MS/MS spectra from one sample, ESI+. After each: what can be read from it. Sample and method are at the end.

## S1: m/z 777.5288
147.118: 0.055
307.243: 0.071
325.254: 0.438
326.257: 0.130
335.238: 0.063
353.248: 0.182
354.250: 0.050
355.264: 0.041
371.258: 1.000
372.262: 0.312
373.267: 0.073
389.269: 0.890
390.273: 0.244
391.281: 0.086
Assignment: Ion formula probably C48H73O8+. A better scan would help confirm this. Observed at 5.1 min.

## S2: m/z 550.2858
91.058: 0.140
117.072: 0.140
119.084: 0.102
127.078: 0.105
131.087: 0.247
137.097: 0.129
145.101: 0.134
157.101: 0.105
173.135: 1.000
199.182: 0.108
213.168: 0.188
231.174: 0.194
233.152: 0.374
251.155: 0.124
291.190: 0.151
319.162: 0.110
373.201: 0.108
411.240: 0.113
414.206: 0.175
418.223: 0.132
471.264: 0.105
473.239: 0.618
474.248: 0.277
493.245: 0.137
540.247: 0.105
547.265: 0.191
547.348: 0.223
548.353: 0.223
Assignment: Ion formula probably C25H44NO12+. A better scan would help confirm this. Observed at 5.1 min.

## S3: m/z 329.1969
79.055: 0.087 "C6H7+"
93.071: 0.101 "C7H9+"
107.087: 0.149 "C8H11+"
121.102: 0.094 "C9H13+"
149.134: 1.000 "C11H17+ loss of C6H12O6"
150.136: 0.083
329.193: 0.051
Assignment: C17H29O6+; most likely C17H28O6 as [M+H]+. No structure assigned. A better scan would help confirm this. Observed at 5.2 min.

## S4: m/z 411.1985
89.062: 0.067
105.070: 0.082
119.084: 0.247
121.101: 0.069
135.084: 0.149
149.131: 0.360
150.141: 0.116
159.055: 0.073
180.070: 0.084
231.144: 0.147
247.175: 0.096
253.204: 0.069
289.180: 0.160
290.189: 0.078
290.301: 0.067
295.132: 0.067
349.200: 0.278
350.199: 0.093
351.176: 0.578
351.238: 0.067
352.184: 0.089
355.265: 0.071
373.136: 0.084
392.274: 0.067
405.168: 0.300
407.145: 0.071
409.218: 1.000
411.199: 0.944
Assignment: Composition C19H32NaO8+; not identified further. A better scan would help confirm this. Observed at 5.2 min.

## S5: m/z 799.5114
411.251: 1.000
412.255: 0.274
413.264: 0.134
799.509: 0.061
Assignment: Composition C48H72NaO8+; not identified further. A better scan would help confirm this. Observed at 5.1 min.

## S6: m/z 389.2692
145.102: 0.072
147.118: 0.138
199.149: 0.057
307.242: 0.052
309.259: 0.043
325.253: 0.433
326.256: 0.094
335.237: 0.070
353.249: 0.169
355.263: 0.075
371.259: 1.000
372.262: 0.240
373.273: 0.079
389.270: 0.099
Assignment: Composition C24H37O4+; not identified further. Observed at 5.1 min.

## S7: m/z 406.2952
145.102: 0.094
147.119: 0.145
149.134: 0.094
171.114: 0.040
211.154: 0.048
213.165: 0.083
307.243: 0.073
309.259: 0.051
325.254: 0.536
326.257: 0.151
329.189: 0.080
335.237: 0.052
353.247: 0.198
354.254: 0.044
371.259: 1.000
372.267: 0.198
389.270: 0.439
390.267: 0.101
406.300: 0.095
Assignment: C24H40NO4+; most likely C24H36O4 as [M+NH4]+. No structure assigned. Observed at 5.1 min.

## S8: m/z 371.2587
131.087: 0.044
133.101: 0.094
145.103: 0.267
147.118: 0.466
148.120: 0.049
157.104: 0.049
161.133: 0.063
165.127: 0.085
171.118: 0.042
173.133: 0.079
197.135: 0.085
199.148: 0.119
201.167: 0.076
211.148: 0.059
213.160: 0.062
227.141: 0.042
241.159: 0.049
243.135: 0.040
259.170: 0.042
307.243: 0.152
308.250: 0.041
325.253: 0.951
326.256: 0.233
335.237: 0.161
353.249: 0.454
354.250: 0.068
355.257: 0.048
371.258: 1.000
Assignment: Composition C24H35O3+; not identified further. A better scan would help confirm this. Observed at 5.1 min.

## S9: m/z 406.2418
105.075: 0.099
106.043: 0.064
107.086: 0.165 "C8H11+"
121.102: 0.137 "C9H13+"
127.114: 0.057
131.092: 0.068
133.104: 0.162
148.118: 0.066
149.133: 1.000 "C11H17+"
150.137: 0.139
165.129: 0.119 "C11H17O+"
173.131: 0.119
189.160: 0.178
190.167: 0.092
207.174: 0.085
209.156: 0.105
258.998: 0.069
262.126: 0.062
267.200: 0.163 "C19H25N+•"
269.174: 0.261
328.212: 0.062 "C21H30NS+ loss of C2H6O3"
328.236: 0.066
329.195: 0.599 "C21H29OS+ loss of C2H7NO2"
349.202: 0.119
362.885: 0.068
371.263: 0.078
384.245: 0.099
389.265: 0.146
Assignment: Ion formula probably C23H36NO3S+. A better scan would help confirm this. Observed at 5.2 min.

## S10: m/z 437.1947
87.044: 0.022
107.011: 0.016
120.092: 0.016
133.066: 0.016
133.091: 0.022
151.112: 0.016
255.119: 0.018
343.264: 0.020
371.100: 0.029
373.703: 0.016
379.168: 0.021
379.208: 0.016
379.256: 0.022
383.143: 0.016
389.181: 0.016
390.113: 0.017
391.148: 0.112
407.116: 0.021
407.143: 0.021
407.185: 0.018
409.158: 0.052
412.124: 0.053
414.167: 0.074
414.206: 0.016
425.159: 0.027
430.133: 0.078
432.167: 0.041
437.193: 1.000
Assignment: Neutral losses: CH2O to 407.185. No confident formula. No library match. Observed at 5.2 min.

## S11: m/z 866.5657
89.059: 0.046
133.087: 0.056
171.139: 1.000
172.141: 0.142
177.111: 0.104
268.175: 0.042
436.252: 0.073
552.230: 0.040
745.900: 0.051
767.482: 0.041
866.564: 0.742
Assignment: Fragments with one fitting formula: 171.139 C10H19O2+. No confident formula. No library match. Observed at 5.1 min.

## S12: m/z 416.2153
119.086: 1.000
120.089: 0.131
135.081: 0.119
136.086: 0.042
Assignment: Fragments with one fitting formula: 135.081 C9H11O+, 119.086 C9H11+. No confident formula. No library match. Observed at 5.2 min.

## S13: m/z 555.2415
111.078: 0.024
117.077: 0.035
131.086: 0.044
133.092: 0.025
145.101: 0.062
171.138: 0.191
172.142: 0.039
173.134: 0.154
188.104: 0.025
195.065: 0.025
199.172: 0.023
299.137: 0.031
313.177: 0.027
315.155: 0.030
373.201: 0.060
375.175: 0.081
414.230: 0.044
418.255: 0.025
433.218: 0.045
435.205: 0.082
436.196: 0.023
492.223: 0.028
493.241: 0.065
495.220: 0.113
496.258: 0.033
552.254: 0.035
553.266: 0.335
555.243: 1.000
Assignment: Ion formula probably C25H40NaO12+. Another ion of the same compound would help confirm this. Observed at 5.1 min.

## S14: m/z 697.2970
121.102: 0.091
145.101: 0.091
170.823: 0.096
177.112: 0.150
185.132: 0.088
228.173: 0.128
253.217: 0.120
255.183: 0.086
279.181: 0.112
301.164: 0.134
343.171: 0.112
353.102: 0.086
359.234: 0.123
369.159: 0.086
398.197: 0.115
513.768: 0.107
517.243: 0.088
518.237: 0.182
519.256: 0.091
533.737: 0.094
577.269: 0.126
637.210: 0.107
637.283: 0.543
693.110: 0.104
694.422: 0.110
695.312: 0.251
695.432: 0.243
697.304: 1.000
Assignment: Fragments with one fitting formula: 121.102 C9H13+. No confident formula. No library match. Observed at 5.2 min.

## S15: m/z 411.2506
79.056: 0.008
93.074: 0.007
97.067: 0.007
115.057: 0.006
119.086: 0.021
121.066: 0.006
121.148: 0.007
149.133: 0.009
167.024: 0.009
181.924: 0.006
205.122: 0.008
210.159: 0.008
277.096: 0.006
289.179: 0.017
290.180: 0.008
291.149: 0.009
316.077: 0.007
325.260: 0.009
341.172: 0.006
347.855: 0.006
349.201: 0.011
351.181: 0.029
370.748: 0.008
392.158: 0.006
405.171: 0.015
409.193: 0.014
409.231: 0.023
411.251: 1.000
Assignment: Fragments with one fitting formula: 149.133 C11H17+, 119.086 C9H11+. No confident formula. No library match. Observed at 5.2 min.

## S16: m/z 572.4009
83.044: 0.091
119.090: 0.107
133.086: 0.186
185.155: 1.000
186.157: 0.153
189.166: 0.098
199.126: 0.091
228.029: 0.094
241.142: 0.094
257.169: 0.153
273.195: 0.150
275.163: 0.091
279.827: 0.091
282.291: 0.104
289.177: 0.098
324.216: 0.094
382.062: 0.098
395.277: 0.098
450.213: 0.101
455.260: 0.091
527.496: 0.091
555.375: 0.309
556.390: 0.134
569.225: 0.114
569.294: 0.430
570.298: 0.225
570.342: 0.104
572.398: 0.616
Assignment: Neutral losses: NH3 to 555.375. No confident formula. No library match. Observed at 5.3 min.

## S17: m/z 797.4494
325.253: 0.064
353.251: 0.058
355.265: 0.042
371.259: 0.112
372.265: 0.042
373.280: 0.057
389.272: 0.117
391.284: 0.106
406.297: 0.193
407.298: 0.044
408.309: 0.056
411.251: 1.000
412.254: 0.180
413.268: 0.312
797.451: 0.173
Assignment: Ion formula probably C36H70NaO17+. Another ion of the same compound would help confirm this. Observed at 5.1 min.

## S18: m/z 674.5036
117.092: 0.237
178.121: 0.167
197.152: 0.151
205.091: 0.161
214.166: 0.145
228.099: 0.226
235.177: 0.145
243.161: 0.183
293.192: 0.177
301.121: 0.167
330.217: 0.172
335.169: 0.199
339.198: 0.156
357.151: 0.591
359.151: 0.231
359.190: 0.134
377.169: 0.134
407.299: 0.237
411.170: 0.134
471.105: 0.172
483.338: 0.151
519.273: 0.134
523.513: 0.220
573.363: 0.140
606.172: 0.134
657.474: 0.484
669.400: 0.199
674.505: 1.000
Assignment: Composition C33H72NO12+; not identified further. A better scan would help confirm this. Observed at 5.3 min.

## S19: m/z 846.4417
119.066: 0.071
119.086: 0.264 "C9H11+"
135.082: 0.140 "C9H11O+"
147.065: 0.109 "C6H11O4+"
164.161: 0.071
173.133: 0.069 "C13H17+"
199.149: 0.067 "C15H19+"
261.074: 0.075
321.111: 0.064
360.108: 0.064
387.694: 0.064
389.267: 0.112
415.142: 0.069 "C22H23O8+"
415.211: 1.000
416.221: 0.472 "C24H32O6+•"
432.245: 0.335
433.243: 0.142 "C31H31NO+•"
437.193: 0.680 "C33H25O+"
438.202: 0.101 "C33H26O+•"
530.081: 0.069
607.296: 0.082 "C35H43O9+"
638.707: 0.075
677.290: 0.086
686.281: 0.073
785.359: 0.101
830.424: 0.069
843.344: 0.067
844.497: 0.092
Assignment: Ion formula probably C48H64NO12+. Another ion of the same compound would help confirm this. Observed at 5.2 min.

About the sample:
Sample origin: Homo sapiens
MS platform: maXis
Study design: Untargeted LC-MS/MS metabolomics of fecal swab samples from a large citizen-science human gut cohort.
Clinical group: healthy
Material: feces
Extract: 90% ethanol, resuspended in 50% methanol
Data set: AmericanGut3K dataset
